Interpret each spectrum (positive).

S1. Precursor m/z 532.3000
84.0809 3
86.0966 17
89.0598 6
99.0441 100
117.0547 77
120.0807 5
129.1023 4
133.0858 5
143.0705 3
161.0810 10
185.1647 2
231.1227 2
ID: Tentatively O=C(O)CCOCCOCCOCCOCCOCCOCCOCCOCCOCCC(=O)O or a related isomer (C22H42O13, [M+NH4]+). Likely class: Carboxylic acids and derivatives. Elutes at 307 s.
Annotated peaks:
- 89.0598 C4H9O2+
- 99.0441 C5H7O2+
- 117.0547 C5H9O3+
- 133.0858 C6H13O3+
- 161.0810 C7H13O4+
Chance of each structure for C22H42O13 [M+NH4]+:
- O=C(O)CCOCCOCCOCCOCCOCCOCCOCCOCCOCCC(=O)O 0.38
- O=C(CCOCCC(=O)OCCOCCOCCOCCO)OCCOCCOCCOCCO (in silico) 0.05
- none of these 0.57

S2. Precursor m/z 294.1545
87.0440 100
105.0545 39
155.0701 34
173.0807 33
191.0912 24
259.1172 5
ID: Tentatively 3R-[3R-(3R-Hydroxybutyryloxy)-butyryloxy)buteric acid, CC(O)CC(=O)OC(C)CC(=O)OC(C)CC(=O)O (C12H20O7, [M+NH4]+). Likely class: Carboxylic acids and derivatives. Elutes at 297 s.
Annotated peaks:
- 87.0440 C4H7O2+
- 105.0545 C4H9O3+ (C8H15NO4 lost)
- 155.0701 C8H11O3+ (C4H13NO4 lost)
- 173.0807 C8H13O4+ (C4H11NO3 lost)
- 191.0912 C8H15O5+ (C4H9NO2 lost)
- 259.1172 C12H19O6+ (H2O + NH3 lost)
Chance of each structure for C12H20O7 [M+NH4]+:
- 3R-[3R-(3R-Hydroxybutyryloxy)-butyryloxy)buteric acid, CC(O)CC(=O)OC(C)CC(=O)OC(C)CC(=O)O 0.70
- none of these 0.30

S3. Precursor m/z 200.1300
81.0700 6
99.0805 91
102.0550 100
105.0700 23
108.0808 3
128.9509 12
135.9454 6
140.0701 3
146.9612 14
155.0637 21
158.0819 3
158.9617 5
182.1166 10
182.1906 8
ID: Small ions: 102.0550 C4H8NO2+, 99.0805 C6H11O+, 81.0700 C6H9+. Formula: undetermined. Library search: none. Elutes at 308 s.

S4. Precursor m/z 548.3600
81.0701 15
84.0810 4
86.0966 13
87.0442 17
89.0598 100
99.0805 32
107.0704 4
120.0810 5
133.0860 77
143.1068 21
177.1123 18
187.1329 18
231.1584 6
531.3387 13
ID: Small ions: 143.1068 C8H15O2+, 133.0860 C6H13O3+, 120.0810 C8H10N+, 99.0805 C6H11O+, 89.0598 C4H9O2+, 87.0442 C4H7O2+, 86.0966 C5H12N+, 81.0701 C6H9+. Candidate ion formulas, none certain: C31H50NO7+ (score 0.49, explains 92%). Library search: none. Elutes at 315 s.

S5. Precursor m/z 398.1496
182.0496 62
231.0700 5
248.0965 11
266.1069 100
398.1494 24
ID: [M+H]+ of C16H23N5O5S, probably 2-Methylthioribosyl-trans-zeatin, CSc1nc(NCC=C(C)CO)c2ncn(C3OC(CO)C(O)C3O)c2n1. Elutes at 303 s.
Annotated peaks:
- 182.0496 C6H8N5S+
- 231.0700 C11H11N4S+ (C5H13NO5 lost)
- 266.1069 C11H16N5OS+ from *n1cnc2c(NCC=C(C)CO)nc(SC)nc21
- 398.1494 C16H24N5O5S+ (precursor)
Chance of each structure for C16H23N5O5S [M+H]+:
- 2-Methylthioribosyl-trans-zeatin, CSc1nc(NCC=C(C)CO)c2ncn(C3OC(CO)C(O)C3O)c2n1 0.71
- none of these 0.29

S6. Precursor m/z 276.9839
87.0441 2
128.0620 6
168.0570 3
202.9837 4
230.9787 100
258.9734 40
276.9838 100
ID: Reads as inorganic or metal-containing ion. Elutes at 302 s.

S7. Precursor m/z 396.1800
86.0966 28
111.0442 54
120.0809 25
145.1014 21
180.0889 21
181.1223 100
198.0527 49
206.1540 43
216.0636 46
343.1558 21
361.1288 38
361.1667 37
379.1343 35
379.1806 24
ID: Small ions: 145.1014 C11H13+, 120.0809 C8H10N+, 111.0442 C6H7O2+, 86.0966 C5H12N+. Candidate ion formulas, none certain: C15H30N3O7S+ (score 0.24, explains 87%). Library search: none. Elutes at 313 s.

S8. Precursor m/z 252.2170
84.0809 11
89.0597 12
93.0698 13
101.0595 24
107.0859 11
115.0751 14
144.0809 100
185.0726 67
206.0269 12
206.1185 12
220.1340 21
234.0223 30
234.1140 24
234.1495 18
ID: Composition C12H30NO4+; not identified further. This scan alone may not settle the call. Elutes at 320 s.

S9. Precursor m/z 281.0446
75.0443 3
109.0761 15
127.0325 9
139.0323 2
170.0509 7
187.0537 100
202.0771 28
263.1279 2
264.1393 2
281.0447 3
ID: Small ions: 109.0761 C6H9N2+. Candidate ion formulas, none certain: C8H13N2O7S+ (score 0.11, explains 67%). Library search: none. Elutes at 312 s.

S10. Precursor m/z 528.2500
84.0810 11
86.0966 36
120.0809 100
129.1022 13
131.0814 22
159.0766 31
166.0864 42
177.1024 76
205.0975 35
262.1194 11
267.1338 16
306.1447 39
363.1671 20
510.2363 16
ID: Candidate ion formulas, none certain: C24H31FN9O4+ (score 0.54, explains 100%); C31H34N3O5+ (score 0.32, explains 91%); C28H35FN3O6+ (score 0.08, explains 96%). If right, neutral C24H30FN9O4, [M+H]+. Under C24H31FN9O4+: fragments: 510.2363 C24H29FN9O3+, 363.1671 C18H19N8O+, 177.1024 C10H13N2O+, 166.0864 C9H12NO2+, 159.0766 C6H11N2O3+, 131.0814 C5H11N2O2+, 129.1022 C6H13N2O+, 120.0809 C8H10N+, 86.0966 C5H12N+, 84.0810 C5H10N+. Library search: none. Elutes at 290 s.

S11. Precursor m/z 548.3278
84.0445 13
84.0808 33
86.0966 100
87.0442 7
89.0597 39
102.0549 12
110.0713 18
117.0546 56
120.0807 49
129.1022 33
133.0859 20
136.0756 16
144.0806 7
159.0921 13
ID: Ion formula probably C23H50NO13+. This scan alone may not settle the call. Elutes at 298 s.
Annotated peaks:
- 87.0442 C4H7O2+
- 89.0597 C4H9O2+
- 117.0546 C5H9O3+
- 133.0859 C6H13O3+

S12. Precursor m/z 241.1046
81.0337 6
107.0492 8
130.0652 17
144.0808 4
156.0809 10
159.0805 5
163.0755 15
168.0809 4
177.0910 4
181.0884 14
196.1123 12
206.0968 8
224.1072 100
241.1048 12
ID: Ion formula probably C10H18NaO5+. This scan alone may not settle the call. Some main peaks are unassigned, so the spectrum may be mixed. Elutes at 303 s.

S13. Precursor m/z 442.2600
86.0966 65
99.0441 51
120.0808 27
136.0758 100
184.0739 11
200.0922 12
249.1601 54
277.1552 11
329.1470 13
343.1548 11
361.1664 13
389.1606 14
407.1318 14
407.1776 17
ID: Small ions: 136.0758 C8H10NO+, 120.0808 C8H10N+, 99.0441 C5H7O2+, 86.0966 C5H12N+. Formula: undetermined. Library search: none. Elutes at 310 s.

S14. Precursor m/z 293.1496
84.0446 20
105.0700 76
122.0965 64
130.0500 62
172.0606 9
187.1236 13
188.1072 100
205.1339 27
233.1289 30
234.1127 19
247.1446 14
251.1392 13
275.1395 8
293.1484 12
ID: [M+H]+ of C15H20N2O4, probably 2-acetamido-5-oxo-5-(2-phenylethylamino)pentanoic acid, CC(=O)NC(CCC(=O)NCCc1ccccc1)C(=O)O. Likely class: Carboxylic acids and derivatives. Elutes at 288 s.
Annotated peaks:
- 84.0446 C4H6NO+
- 105.0700 C8H9+ from *CCc1ccccc1
- 122.0965 C8H12N+ from *NCCc1ccccc1
- 130.0500 C5H8NO3+ from *CC(NC(C)=O)C(=O)O
- 172.0606 C7H10NO4+ from *C(=O)CCC(NC(C)=O)C(=O)O
- 187.1236 C12H15N2+ (C3H6O4 lost)
- 188.1072 C12H14NO+ (C3H7NO3 lost)
- 205.1339 C12H17N2O+ (C3H4O3 lost)
- 233.1289 C13H17N2O2+ (C2H4O2 lost)
- 234.1127 C13H16NO3+ from *C(CCC(=O)NCCc1ccccc1)C(=O)O
- 247.1446 C14H19N2O2+ (CH2O2 lost)
- 251.1392 C13H19N2O3+ (C2H2O lost)
- 275.1395 C15H19N2O3+ (H2O lost)
- 293.1484 C15H21N2O4+ (precursor)
Chance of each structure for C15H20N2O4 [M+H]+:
- 2-acetamido-5-oxo-5-(2-phenylethylamino)pentanoic acid, CC(=O)NC(CCC(=O)NCCc1ccccc1)C(=O)O 0.70
- none of these 0.30

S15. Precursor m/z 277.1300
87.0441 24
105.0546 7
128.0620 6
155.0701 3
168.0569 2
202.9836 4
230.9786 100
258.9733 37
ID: Small ions: 105.0546 C4H9O3+, 87.0441 C4H7O2+. Formula: undetermined. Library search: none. Elutes at 300 s.

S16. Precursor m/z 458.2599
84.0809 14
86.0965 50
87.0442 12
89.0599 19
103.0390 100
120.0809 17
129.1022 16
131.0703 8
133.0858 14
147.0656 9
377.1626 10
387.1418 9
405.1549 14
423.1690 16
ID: Composition C19H40NO11+; not identified further. This scan alone may not settle the call. Elutes at 298 s.
Annotated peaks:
- 87.0442 C4H7O2+
- 89.0599 C4H9O2+
- 103.0390 C4H7O3+
- 131.0703 C6H11O3+
- 133.0858 C6H13O3+
- 147.0656 C6H11O4+

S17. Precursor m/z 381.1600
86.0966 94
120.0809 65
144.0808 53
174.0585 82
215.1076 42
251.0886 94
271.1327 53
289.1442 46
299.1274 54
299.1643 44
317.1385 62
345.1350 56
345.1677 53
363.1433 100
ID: Likely calcium adduct ion: CaC13H31N3O5S+. This scan alone may not settle the call. Elutes at 313 s.

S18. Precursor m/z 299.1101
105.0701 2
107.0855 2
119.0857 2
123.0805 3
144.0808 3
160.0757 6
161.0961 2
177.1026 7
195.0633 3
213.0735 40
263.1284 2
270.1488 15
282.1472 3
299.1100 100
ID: Ion formula probably C12H20NaO7+. Elutes at 291 s.
Annotated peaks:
- 105.0701 C8H9+ (C4H11NaO7 lost)
- 107.0855 C8H11+ (C4H9NaO7 lost)
- 119.0857 C9H11+ (C3H9NaO7 lost)
- 123.0805 C8H11O+ (C4H9NaO6 lost)
- 161.0961 C11H13O+ (CH7NaO6 lost)
- 195.0633 C8H12NaO4+ (C4H8O3 lost)
- 213.0735 C8H14NaO5+ (C4H6O2 lost)
- 299.1100 C12H20NaO7+ (precursor)

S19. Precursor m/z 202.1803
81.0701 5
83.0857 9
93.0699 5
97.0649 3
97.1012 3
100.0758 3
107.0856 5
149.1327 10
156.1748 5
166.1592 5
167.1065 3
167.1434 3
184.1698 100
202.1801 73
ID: Likely 11-aminoundecanoicacid, NCCCCCCCCCCC(=O)O or a close isomer (C11H23NO2, [M+H]+). Likely class: Fatty Acyls. Elutes at 290 s.
Annotated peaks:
- 81.0701 C6H9+ (C5H15NO2 lost)
- 83.0857 C6H11+ (C5H13NO2 lost)
- 93.0699 C7H9+ (C4H15NO2 lost)
- 107.0856 C8H11+ (C3H13NO2 lost)
- 149.1327 C11H17+ (2 H2O + NH3 lost)
- 156.1748 C10H22N+ (CH2O2 lost)
- 166.1592 C11H20N+ (2 H2O lost)
- 184.1698 C11H22NO+ (H2O lost)
- 202.1801 C11H24NO2+ (precursor)
Chance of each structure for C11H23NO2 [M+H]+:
- 11-aminoundecanoicacid, NCCCCCCCCCCC(=O)O 0.70
- 11-hydroxyundecanamide, NC(=O)CCCCCCCCCCO 0.05
- none of these 0.25

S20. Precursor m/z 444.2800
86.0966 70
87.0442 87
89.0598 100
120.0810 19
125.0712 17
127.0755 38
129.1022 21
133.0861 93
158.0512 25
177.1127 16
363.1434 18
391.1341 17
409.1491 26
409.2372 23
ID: Composition C19H42NO10+; not identified further. This scan alone may not settle the call. Elutes at 291 s.
Annotated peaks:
- 87.0442 C4H7O2+
- 89.0598 C4H9O2+
- 127.0755 C7H11O2+
- 133.0861 C6H13O3+
- 177.1127 C8H17O4+

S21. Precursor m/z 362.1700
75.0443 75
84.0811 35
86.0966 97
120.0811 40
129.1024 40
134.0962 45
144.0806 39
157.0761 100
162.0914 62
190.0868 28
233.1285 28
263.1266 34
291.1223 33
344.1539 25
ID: Precursor loses C5H7NO3 to 233.1285. Small ions: 157.0761 C10H9N2+, 144.0806 C10H10N+, 134.0962 C9H12N+, 129.1024 C6H13N2O+, 120.0811 C8H10N+, 86.0966 C5H12N+, 84.0811 C5H10N+, 75.0443 C3H7O2+. Formula: undetermined. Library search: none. Elutes at 292 s.

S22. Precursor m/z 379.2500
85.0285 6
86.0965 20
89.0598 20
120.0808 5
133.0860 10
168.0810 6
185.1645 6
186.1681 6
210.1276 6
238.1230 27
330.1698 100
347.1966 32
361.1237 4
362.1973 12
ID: Small ions: 133.0860 C6H13O3+, 89.0598 C4H9O2+, 86.0965 C5H12N+, 85.0285 C4H5O2+. Formula: undetermined. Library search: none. Elutes at 300 s.

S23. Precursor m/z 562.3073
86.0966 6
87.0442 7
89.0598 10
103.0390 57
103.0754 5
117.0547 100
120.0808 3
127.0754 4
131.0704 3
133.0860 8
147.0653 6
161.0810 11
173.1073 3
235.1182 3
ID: Tentatively COC(=O)COCCOCCOCCOCCOCCOCCOCCOCCOCCOCC(=O)O (C23H44O14, [M+NH4]+). Elutes at 303 s.
Annotated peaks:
- 87.0442 C4H7O2+
- 89.0598 C4H9O2+
- 103.0390 C4H7O3+
- 103.0754 C5H11O2+
- 117.0547 C5H9O3+
- 133.0860 C6H13O3+
- 147.0653 C6H11O4+
- 161.0810 C7H13O4+
Chance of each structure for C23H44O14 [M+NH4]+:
- COC(=O)COCCOCCOCCOCCOCCOCCOCCOCCOCCOCC(=O)O 0.62
- none of these 0.38

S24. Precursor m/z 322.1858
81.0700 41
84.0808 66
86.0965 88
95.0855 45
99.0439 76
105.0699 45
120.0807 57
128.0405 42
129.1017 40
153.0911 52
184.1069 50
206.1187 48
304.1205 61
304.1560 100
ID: Small ions: 120.0807 C8H10N+, 105.0699 C8H9+, 95.0855 C7H11+, 86.0965 C5H12N+, 84.0808 C5H10N+, 81.0700 C6H9+. Formula: undetermined. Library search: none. Elutes at 300 s.

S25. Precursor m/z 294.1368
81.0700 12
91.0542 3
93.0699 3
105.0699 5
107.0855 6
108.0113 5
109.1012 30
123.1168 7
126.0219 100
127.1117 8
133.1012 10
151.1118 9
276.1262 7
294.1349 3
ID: Tentatively the lipid FA 10:1;O amide of taurine (C12H23NO5S, [M+H]+). Elutes at 308 s.
Annotated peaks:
- 81.0700 C6H9+
- 105.0699 C8H9+ (C4H15NO5S lost)
- 107.0855 C8H11+ (C4H13NO5S lost)
- 108.0113 C2H6NO2S+ (C10H18O3 lost)
- 109.1012 C8H13+ (C4H11NO5S lost)
- 123.1168 C9H15+ (C3H9NO5S lost)
- 126.0219 C2H8NO3S+ (C10H16O2 lost)
- 127.1117 C8H15O+ (C4H9NO4S lost)
- 133.1012 C10H13+ (C2H11NO5S lost)
- 151.1118 C10H15O+ (C2H9NO4S lost)
- 276.1262 C12H22NO4S+ (H2O lost)
- 294.1349 C12H24NO5S+ (precursor)

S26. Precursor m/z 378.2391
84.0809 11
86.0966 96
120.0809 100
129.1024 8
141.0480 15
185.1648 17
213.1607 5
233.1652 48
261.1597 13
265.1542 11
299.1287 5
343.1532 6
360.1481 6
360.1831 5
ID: Tentatively Ile-Phe-Val, CCC(C)C(N)C(=O)NC(Cc1ccccc1)C(=O)NC(C(=O)O)C(C)C or a related isomer (C20H31N3O4, [M+H]+). Elutes at 290 s.
Annotated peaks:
- 84.0809 C5H10N+
- 86.0966 C5H12N+
- 120.0809 C8H10N+
- 129.1024 C6H13N2O+
- 185.1648 C10H21N2O+ (C10H11NO3 lost)
- 213.1607 C11H21N2O2+ (C9H11NO2 lost)
- 233.1652 C14H21N2O+ (C6H11NO3 lost)
- 261.1597 C15H21N2O2+ (C5H11NO2 lost)
- 265.1542 C14H21N2O3+ (C6H11NO lost)
Chance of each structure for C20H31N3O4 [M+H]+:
- Ile-Phe-Val, CCC(C)C(N)C(=O)NC(Cc1ccccc1)C(=O)NC(C(=O)O)C(C)C 0.53
- none of these 0.47

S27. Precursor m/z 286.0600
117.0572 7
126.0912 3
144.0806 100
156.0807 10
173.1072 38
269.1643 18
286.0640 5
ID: Formula: undetermined. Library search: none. Elutes at 298 s.

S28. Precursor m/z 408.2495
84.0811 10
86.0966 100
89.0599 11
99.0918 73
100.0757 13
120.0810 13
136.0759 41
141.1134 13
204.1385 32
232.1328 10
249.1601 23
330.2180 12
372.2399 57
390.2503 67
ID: Small ions: 141.1134 C6H13N4+, 136.0759 C8H10NO+, 120.0810 C8H10N+, 100.0757 C5H10NO+, 99.0918 C5H11N2+, 89.0599 C4H9O2+, 86.0966 C5H12N+, 84.0811 C5H10N+. Formula: undetermined. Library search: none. Elutes at 291 s.

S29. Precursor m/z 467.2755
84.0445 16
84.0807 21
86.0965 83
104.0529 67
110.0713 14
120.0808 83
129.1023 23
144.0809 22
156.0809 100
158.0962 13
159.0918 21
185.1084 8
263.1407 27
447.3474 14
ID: Small ions: 159.0918 C10H11N2+, 158.0962 C11H12N+, 156.0809 C11H10N+, 144.0809 C10H10N+, 129.1023 C6H13N2O+, 120.0808 C8H10N+, 110.0713 C5H8N3+, 86.0965 C5H12N+, 84.0807 C5H10N+, 84.0445 C4H6NO+. Formula: undetermined. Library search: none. Elutes at 315 s.

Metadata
Source given for the study: environmental samples
Instrument: Q Exactive
Preparation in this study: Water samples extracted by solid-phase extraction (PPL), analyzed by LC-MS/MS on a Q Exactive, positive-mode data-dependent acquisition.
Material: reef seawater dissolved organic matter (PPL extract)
Setting: coral reef, Moorea
Extract: solid-phase extraction (PPL)
Title: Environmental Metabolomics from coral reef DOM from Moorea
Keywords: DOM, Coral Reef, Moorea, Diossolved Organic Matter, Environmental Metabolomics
